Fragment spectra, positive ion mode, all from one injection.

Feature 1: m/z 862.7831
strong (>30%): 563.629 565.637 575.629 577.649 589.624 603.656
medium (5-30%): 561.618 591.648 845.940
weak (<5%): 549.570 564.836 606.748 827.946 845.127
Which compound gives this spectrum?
Best ion formula, uncertain: C54H104NO6+. RT 28.1 min.

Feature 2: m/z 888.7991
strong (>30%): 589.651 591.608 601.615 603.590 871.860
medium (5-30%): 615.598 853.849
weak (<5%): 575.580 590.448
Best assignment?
Best ion formula, uncertain: C56H106NO6+. Class: Glycerolipids. (p = 0.84). RT 28.0 min.
Fragment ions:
  591.608 = C40H79O2+

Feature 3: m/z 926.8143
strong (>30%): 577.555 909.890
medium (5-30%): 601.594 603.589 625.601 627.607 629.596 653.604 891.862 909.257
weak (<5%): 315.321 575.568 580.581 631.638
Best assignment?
Best ion formula, uncertain: C59H108NO6+. RT 28.0 min.

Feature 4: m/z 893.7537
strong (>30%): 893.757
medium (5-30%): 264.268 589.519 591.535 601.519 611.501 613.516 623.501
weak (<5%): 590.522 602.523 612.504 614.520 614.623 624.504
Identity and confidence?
Composition C56H102NaO6+; not identified further. Class: Glycerolipids. (p = 0.96). RT 28.1 min.
Fragment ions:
  893.757 = precursor
  623.501 = C39H68NaO4+
  601.519 = C39H69O4+
  591.535 = C38H71O4+
  589.519 = C38H69O4+

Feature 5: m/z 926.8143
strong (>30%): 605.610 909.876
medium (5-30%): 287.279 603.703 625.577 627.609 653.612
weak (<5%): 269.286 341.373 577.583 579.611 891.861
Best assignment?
Best ion formula, uncertain: C59H108NO6+. (p = 0.68). RT 28.1 min.
Fragment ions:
  627.609 = C43H79O2+
  625.577 = C39H77O5+

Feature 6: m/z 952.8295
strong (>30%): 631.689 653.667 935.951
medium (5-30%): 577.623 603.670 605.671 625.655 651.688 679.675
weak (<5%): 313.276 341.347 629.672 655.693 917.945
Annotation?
Best ion formula, uncertain: C61H110NO6+. A better scan would help confirm this. RT 28.1 min.

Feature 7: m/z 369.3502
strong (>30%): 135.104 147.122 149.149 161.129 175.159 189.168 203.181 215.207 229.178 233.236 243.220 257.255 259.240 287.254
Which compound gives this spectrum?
Best ion formula, uncertain: C27H45+. A better scan would help confirm this. Some main peaks are unassigned, so the spectrum may be mixed. RT 28.1 min.

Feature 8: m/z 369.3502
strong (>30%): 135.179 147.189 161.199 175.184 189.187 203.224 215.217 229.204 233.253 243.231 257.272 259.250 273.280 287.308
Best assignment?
Best ion formula, uncertain: C27H45+. A better scan would help confirm this. Some main peaks are unassigned, so the spectrum may be mixed. RT 27.9 min.

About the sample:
Sample origin: Homo sapiens
Instrument: LTQ Velos ETD
Run details: clinical group: reference population, no known metabolic disease; material: blood plasma; method: LC-MS/MS lipidomics positive mode
Study: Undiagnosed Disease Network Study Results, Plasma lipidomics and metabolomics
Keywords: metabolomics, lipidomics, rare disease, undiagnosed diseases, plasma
